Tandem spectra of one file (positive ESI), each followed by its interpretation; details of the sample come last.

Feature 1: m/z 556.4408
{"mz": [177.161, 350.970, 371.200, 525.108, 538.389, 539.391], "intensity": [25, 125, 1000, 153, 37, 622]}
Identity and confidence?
Ion formula C28H62NO9+; adduct and structure open. This scan alone may not settle the call. Some main peaks are unassigned, so the spectrum may be mixed. RT 420 s.

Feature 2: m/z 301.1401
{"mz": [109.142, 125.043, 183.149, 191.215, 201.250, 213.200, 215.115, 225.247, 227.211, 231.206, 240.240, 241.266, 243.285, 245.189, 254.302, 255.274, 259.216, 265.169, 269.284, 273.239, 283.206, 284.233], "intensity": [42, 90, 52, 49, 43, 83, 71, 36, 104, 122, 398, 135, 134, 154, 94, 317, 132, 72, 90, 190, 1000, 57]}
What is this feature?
Ion formula C16H22NaO4+; adduct and structure open. This ion alone may not settle the call. RT 450 s.

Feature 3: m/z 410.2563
{"mz": [102.985, 120.995, 135.011, 193.016, 207.032, 225.043], "intensity": [374, 408, 1000, 96, 77, 28], "annotation": ["C3H3O2S+", "C3H5O3S+", "C4H7O3S+", "C6H9O5S+", "C7H11O5S+", ""]}
What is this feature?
Tentative composition C19H40NO6S+. RT 445 s.
Ranked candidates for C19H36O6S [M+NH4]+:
CCCCCCCCCCCCOC(=O)CCS(=O)(=O)CCC(=O)OC (in silico), p=0.15
something else, p=0.85

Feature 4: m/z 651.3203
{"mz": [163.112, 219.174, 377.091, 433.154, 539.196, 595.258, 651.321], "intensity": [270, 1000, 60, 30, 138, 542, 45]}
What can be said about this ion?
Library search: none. Ranked ion formulas (unconfirmed): C30H51O15+ (100% of fragment height). The first would be C30H50O15 as [M+H]+. If C30H51O15+: fragments: 595.258 C26H43O15+, 539.196 C22H35O15+, 377.091 C11H21O14+, 219.174 C15H23O+, 163.112 C11H15O+. Neutral losses: C4H8 to 595.258. RT 429 s.

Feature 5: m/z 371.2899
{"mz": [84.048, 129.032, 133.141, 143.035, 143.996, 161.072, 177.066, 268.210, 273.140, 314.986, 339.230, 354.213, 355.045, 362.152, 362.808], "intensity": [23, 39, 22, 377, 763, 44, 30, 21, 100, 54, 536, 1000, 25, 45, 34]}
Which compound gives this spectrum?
Ion formula C20H39N2O4+; adduct and structure open. This scan alone may not settle the call. Some main peaks are unassigned, so the spectrum may be mixed. RT 416 s.

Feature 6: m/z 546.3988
{"mz": [121.065, 131.070, 133.086, 147.081, 149.096, 163.112, 165.091, 177.112, 191.107, 193.122, 209.117, 211.133, 221.139, 247.206, 271.154, 273.221, 291.232, 315.180, 335.258, 359.207, 403.233, 529.373], "intensity": [356, 37, 1000, 144, 56, 40, 468, 257, 50, 27, 238, 24, 37, 561, 25, 56, 907, 52, 71, 40, 178, 60], "annotation": ["C8H9O+", "", "", "C10H11O+", "C10H13O+", "C11H15O+", "C10H13O2+", "", "C12H15O2+", "", "C12H17O3+", "", "", "C17H27O+", "", "C19H29O+", "C19H31O2+", "C16H27O6+", "", "C18H31O7+ (C11H25NO lost)", "C20H35O8+ (C9H21N lost)", "C29H53O8+ (NH3 lost)"]}
What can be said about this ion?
[M+NH4]+ of C29H52O8; a weak lead is CCCCCCCCCc1ccc(OCCOCCOCCOCCOCCOCCOCCO)cc1 or something close to it. RT 397 s.
Ranked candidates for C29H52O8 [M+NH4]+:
CCCCCCCCCc1ccc(OCCOCCOCCOCCOCCOCCOCCO)cc1, p=0.21
CCCCCCC(C)(C)c1ccc(OCCOCCOCCOCCOCCOCCOCCO)cc1, p=0.17
something else, p=0.62

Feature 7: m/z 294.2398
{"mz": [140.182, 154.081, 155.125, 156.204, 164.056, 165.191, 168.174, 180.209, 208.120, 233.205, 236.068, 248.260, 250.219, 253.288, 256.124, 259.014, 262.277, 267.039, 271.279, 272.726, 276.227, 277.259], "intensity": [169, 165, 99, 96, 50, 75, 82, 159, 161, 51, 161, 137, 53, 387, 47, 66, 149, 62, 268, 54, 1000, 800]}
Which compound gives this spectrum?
Tentative composition C16H33NNaO2+. This ion alone may not settle the call. RT 441 s.

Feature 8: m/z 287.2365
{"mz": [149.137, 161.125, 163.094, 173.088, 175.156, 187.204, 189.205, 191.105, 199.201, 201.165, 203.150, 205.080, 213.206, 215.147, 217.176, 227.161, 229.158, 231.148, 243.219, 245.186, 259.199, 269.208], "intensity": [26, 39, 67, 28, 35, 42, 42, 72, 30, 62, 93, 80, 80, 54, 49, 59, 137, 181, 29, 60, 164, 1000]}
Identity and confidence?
Tentative composition C20H31O+. This scan alone may not settle the call. Some main peaks are unassigned, so the spectrum may be mixed. RT 433 s.

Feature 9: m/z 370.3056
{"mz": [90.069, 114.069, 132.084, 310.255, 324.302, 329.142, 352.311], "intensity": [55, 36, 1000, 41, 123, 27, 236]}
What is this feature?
Ion formula C20H40N3O3+; adduct and structure open. This scan alone may not settle the call. Some main peaks are unassigned, so the spectrum may be mixed. RT 447 s.

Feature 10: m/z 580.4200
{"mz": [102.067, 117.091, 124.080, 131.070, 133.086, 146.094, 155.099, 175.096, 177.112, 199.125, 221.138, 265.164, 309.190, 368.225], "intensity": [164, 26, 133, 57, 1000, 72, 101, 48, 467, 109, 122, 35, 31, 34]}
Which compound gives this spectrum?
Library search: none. Ranked ion formulas (unconfirmed): C33H58NO7+ (70% of fragment height). Fragments with one fitting formula: 133.086 C6H13O3+, 131.070 C6H11O3+. Often a marker: 133.086 (polyethylene glycol unit); isomers are possible. RT 401 s.

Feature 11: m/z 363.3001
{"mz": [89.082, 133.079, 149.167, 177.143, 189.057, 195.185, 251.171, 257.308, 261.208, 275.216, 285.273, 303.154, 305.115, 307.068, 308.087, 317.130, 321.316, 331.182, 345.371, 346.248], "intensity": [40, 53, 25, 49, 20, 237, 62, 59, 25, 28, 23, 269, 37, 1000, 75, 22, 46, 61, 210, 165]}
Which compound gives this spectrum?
Tentative composition C22H39N2O2+. This ion alone may not settle the call. Some main peaks are unassigned, so the spectrum may be mixed. RT 412 s.

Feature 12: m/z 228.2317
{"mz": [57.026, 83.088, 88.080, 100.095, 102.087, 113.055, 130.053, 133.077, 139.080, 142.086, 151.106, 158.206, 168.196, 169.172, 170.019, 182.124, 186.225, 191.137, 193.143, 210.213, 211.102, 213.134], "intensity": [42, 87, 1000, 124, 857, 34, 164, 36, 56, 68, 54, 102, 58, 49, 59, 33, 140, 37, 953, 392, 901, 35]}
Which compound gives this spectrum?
Tentative composition C14H30NO+. This scan alone may not settle the call. Some main peaks are unassigned, so the spectrum may be mixed. RT 448 s.

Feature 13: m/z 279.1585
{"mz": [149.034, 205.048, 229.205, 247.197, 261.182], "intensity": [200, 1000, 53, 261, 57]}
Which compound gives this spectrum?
Tentative composition C16H23O4+. Some main peaks are unassigned, so the spectrum may be mixed. RT 410 s.

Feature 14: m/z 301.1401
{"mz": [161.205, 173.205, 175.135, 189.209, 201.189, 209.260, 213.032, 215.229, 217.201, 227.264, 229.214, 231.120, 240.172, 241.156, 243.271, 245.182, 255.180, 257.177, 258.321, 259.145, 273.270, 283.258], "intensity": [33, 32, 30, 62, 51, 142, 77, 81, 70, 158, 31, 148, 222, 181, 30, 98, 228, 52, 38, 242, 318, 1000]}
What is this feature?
Tentative composition C16H22NaO4+. RT 407 s.

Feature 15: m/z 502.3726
{"mz": [121.065, 133.086, 147.081, 149.096, 163.112, 165.091, 167.107, 177.112, 191.106, 193.122, 209.117, 221.141, 247.206, 253.143, 271.154, 273.221, 291.232, 315.180, 335.258, 359.206, 361.274, 485.347], "intensity": [508, 1000, 142, 47, 40, 735, 26, 260, 37, 21, 299, 25, 524, 21, 93, 37, 848, 88, 48, 514, 64, 88], "annotation": ["C8H9O+", "", "C10H11O+", "C10H13O+", "", "C10H13O2+", "", "", "", "", "C12H17O3+", "", "C17H27O+", "", "C14H23O5+", "", "", "C16H27O6+ (C11H25NO lost)", "", "C18H31O7+ (C9H21N lost)", "", "C27H49O7+ (NH3 lost)"]}
What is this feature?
[M+NH4]+ of C27H48O7; a weak lead is CCCCCCCCCc1ccc(OCCOCCOCCOCCOCCOCCO)cc1 or something close to it. RT 402 s.
Ranked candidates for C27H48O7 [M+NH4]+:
CCCCCCCCCc1ccc(OCCOCCOCCOCCOCCOCCO)cc1, p=0.37
CCCCCCC(C)(C)c1ccc(OCCOCCOCCOCCOCCOCCO)cc1, p=0.29
CCC(C)CCC(CC)c1ccc(OCCOCCOCCOCCOCCOCCO)cc1, p=0.04
something else, p=0.30

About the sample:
MS platform: LTQ Velos ETD
Method: LC-MS/MS lipidomics, positive mode
Run type: pooled QC
Data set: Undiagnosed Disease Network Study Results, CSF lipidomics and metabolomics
